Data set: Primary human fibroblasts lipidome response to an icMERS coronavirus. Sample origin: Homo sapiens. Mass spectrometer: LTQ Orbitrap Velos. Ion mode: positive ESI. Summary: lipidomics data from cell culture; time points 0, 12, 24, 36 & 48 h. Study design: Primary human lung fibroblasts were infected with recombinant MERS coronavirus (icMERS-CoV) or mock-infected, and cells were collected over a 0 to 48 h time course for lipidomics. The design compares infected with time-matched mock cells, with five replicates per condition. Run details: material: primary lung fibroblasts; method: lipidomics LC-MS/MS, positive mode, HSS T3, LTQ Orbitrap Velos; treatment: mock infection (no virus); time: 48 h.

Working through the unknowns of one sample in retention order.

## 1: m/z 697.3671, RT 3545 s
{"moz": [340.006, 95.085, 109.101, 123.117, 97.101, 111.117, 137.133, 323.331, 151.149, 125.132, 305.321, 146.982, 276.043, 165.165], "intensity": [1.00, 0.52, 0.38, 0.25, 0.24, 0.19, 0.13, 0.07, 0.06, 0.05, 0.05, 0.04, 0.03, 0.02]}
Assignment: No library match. Formula: undetermined. Low-mass fragments fit 123.117 C9H15+, 109.101 C8H13+, 95.085 C7H11+.

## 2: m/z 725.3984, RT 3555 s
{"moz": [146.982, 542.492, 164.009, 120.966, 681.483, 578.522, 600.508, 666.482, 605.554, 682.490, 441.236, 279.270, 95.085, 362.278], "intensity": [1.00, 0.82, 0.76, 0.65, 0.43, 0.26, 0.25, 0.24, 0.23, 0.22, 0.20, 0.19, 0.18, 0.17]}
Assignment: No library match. Formula: undetermined. Low-mass fragments fit 95.085 C7H11+.

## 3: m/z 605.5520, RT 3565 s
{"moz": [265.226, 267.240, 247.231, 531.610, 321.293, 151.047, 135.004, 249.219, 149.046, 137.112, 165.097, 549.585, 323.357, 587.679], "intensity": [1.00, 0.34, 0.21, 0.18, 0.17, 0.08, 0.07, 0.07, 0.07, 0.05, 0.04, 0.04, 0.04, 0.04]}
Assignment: Composition C39H73O4+; not identified further. This scan alone may not settle the call. Much of the strong signal is not assigned to this ion.

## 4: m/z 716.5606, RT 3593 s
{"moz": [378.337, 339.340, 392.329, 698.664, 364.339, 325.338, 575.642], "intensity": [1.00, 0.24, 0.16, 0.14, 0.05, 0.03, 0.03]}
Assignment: Ion C40H79NO7P+, likely [M+H]+ of C40H78NO7P; structure open. Likely class: Glycerophospholipids. This scan alone may not settle the call.

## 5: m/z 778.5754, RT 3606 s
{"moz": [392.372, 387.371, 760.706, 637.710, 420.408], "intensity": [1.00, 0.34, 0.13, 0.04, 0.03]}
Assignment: Composition C45H81NO7P+; not identified further. This scan alone may not settle the call. Much of the strong signal is not assigned to this ion.

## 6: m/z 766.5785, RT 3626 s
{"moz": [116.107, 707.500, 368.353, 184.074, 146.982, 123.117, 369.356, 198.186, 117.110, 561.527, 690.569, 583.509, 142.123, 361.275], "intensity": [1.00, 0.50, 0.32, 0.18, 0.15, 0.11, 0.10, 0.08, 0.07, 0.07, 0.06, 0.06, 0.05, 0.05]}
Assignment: Probably PC 36:3, C44H82NO8P, as [M+H-H2O]+. This scan alone may not settle the call.

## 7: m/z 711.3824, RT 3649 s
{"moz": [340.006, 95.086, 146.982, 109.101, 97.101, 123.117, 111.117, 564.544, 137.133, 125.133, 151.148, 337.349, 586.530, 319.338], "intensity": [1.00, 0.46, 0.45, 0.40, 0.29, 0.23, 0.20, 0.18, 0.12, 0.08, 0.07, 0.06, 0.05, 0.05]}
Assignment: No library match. Formula: undetermined. Low-mass fragments fit 109.101 C8H13+, 97.101 C7H13+, 95.086 C7H11+.

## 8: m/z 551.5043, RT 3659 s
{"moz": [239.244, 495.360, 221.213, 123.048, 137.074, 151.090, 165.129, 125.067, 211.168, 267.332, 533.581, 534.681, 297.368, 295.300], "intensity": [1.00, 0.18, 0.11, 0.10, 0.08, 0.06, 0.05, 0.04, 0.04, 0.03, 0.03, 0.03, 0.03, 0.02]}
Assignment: Ion formula probably C35H67O4+. This scan alone may not settle the call. Much of the strong signal is not assigned to this ion.

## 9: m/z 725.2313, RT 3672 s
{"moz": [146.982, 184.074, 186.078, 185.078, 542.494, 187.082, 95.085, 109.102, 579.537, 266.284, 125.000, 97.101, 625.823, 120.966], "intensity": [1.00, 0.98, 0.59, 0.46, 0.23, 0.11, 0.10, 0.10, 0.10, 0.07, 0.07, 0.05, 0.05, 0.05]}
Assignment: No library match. Formula: undetermined. Low-mass fragments fit 109.102 C8H13+, 95.085 C7H11+.

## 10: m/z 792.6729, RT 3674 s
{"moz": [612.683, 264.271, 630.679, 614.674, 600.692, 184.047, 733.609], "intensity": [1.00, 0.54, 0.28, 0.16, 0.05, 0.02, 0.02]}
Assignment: Composition C48H90NO7+; not identified further. This scan alone may not settle the call.

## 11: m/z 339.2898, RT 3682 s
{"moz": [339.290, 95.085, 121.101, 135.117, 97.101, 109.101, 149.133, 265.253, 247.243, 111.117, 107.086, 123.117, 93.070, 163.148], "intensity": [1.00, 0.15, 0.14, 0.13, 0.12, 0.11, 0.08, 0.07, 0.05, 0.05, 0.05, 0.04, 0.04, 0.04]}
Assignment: Assigned ions: 135.117 C10H15+, 121.101 C9H13+, 97.101 C7H13+, 95.085 C7H11+. Ion C21H39O3+, likely [M+H-H2O]+ of C21H40O4; structure open.

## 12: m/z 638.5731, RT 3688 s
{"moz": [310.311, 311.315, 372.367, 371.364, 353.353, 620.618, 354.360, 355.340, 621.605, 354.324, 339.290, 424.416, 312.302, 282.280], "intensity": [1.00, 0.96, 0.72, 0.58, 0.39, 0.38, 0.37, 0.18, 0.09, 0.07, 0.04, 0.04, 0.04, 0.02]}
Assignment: Main product ions: 339.290 C21H39O3+, 310.311 C20H40NO+. Ion formula probably C39H76NO5+.

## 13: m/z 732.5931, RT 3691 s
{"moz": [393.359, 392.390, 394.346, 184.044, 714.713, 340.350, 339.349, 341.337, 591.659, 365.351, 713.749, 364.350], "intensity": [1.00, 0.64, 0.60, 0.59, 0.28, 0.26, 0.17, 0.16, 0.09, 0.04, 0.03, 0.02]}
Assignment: Composition C41H83NO7P+; not identified further. This scan alone may not settle the call.

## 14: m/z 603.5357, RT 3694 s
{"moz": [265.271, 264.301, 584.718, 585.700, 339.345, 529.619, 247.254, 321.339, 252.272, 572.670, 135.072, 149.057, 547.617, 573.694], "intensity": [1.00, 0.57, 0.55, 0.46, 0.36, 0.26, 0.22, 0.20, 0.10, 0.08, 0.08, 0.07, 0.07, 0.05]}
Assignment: Ion formula probably C39H71O4+. Much of the strong signal is not assigned to this ion.

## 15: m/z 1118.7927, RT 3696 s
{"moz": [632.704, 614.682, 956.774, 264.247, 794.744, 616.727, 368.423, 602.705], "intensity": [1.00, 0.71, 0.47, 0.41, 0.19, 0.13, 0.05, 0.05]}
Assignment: Composition C60H112NO17+; not identified further. This scan alone may not settle the call.

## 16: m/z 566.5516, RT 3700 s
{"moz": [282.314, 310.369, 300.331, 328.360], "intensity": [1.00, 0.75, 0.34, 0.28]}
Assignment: Ion formula probably C36H72NO3+.

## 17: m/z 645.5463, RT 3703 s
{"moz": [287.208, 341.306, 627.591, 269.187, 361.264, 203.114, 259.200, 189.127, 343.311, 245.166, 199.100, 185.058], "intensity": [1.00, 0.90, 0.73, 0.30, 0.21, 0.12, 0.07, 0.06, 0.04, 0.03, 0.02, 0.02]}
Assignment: Ion formula probably C41H73O5+. This scan alone may not settle the call. Much of the strong signal is not assigned to this ion.

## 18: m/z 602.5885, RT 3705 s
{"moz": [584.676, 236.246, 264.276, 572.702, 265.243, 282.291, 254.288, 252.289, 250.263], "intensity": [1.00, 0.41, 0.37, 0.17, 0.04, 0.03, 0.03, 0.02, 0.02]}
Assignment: Composition C40H76NO2+; not identified further. This scan alone may not settle the call. Much of the strong signal is not assigned to this ion.

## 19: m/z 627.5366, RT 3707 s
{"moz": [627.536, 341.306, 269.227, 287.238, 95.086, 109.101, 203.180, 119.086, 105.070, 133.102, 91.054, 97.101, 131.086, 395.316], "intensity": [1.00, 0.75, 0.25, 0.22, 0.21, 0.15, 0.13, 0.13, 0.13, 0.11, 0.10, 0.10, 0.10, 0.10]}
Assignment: Main product ions: 341.306 C21H41O3+, 287.238 C20H31O+, 269.227 C20H29+. Ion formula probably C41H71O4+. Likely class: Glycerolipids.

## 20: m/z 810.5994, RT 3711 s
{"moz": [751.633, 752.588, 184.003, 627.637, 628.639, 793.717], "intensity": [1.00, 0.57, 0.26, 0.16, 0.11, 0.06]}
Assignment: Ion formula probably C46H85NO8P+. This scan alone may not settle the call.

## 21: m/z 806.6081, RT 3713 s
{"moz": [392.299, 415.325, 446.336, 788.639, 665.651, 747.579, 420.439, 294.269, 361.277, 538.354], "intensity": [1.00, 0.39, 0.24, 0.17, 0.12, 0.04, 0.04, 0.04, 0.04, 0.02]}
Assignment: Composition C47H85NO7P+; not identified further. This scan alone may not settle the call.

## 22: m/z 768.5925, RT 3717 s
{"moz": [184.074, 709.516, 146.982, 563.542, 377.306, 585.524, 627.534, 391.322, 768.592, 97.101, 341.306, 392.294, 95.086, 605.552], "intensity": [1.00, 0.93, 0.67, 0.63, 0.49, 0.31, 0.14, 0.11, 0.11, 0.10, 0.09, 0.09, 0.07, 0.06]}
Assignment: A weak lead: PC 36:2, C44H84NO8P, [M+H-H2O]+. This scan alone may not settle the call.

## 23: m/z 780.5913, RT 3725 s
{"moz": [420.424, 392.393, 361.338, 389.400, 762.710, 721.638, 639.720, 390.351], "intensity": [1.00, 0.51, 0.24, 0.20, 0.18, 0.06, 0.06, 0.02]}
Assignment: Ion formula probably C45H83NO7P+.

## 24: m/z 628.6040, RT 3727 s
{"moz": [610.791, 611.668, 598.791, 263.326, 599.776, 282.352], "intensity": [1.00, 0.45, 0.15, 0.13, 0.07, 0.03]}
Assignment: Reads as inorganic or metal-containing ion.

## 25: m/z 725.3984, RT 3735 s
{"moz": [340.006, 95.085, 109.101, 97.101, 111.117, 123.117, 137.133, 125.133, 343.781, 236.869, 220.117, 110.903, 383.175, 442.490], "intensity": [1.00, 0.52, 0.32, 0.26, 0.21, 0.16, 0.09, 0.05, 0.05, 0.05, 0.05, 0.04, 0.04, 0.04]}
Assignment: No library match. Formula: undetermined. Low-mass fragments fit 109.101 C8H13+, 97.101 C7H13+, 95.085 C7H11+.

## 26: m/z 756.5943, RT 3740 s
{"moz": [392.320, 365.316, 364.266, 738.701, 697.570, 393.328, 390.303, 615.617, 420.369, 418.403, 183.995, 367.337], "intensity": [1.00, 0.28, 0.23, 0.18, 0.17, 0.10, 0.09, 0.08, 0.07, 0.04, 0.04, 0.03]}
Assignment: Composition C43H83NO7P+; not identified further. Likely class: Glycerophospholipids. This scan alone may not settle the call.

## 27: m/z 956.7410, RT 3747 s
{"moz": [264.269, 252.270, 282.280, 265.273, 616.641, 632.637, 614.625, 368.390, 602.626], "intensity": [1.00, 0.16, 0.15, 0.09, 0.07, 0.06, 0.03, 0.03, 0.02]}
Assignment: Peaks explained: 632.637 C42H82NO2+, 616.641 C42H82NO+, 282.280 C18H36NO+, 264.269 C18H34N+, 252.270 C17H34N+. A weak lead: Hex2Cer 42:1;O2, C54H103NO13, [M+H-H2O]+.

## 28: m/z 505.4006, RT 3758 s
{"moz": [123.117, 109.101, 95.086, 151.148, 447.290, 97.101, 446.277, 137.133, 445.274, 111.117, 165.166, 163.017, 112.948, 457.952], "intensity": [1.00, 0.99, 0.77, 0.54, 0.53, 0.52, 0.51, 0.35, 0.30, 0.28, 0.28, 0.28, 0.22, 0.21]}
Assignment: Fragments: 123.117 C9H15+, 109.101 C8H13+. Ion formula probably C30H53N2O4+.

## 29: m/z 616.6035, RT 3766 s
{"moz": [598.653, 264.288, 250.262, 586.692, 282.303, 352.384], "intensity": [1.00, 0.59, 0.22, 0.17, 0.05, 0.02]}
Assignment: Composition C41H78NO2+; not identified further. This scan alone may not settle the call. Much of the strong signal is not assigned to this ion.
